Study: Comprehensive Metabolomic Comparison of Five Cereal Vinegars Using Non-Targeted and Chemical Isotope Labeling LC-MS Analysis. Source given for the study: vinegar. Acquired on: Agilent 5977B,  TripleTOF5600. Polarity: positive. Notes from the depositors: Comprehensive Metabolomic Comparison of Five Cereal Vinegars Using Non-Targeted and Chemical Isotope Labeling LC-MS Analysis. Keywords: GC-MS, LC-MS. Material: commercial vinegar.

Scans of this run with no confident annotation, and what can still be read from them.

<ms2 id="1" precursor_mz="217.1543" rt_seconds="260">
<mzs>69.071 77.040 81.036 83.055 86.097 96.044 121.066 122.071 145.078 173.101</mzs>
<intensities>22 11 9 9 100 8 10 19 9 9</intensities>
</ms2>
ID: Best ion formula, uncertain: C10H21N2O3+.
Peaks: m/z 121.066 C8H9O+ | m/z 96.044 C5H6NO+ | m/z 86.097 C5H12N+ | m/z 69.071 C5H9+

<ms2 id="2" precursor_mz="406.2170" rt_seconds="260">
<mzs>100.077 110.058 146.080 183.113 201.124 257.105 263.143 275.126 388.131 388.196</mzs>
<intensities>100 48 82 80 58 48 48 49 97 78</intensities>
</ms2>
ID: Fragments with one fitting formula: 100.077 C5H10NO+.

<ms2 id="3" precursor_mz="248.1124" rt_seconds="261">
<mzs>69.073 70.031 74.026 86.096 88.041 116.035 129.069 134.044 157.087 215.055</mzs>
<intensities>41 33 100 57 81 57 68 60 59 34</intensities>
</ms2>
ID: Ion C10H18NO6+, likely [M+H]+ of C10H17NO6; structure open.

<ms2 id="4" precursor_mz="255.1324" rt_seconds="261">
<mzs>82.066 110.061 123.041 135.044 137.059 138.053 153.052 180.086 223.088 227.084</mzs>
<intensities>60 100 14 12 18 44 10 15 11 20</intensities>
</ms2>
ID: Fragments with one fitting formula: 82.066 C5H8N+.

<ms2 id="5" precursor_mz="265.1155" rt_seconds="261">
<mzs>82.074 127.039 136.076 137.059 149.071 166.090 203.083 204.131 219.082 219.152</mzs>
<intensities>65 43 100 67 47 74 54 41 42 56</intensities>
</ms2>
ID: Ion formula C11H18N2NaO4+; adduct and structure open. Another ion of the same compound would help confirm this.

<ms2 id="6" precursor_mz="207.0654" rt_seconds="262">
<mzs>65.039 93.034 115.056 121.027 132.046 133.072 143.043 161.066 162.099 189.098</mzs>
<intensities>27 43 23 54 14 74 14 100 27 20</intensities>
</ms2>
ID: Best ion formula, uncertain: C11H11O4+. Much of the strong signal is not assigned to this ion.

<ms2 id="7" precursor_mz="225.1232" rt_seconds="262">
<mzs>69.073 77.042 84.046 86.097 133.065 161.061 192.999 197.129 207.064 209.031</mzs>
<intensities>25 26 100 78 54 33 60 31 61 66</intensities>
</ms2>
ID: Ion C11H17N2O3+, likely [M+H]+ of C11H16N2O3; structure open.

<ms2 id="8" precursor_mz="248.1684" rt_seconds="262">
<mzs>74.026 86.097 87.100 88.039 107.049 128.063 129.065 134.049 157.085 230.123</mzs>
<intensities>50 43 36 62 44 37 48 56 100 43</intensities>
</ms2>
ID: Fragments with one fitting formula: 88.039 C3H6NO2+, 86.097 C5H12N+. Possible markers: 86.097 (leucine or isoleucine immonium).
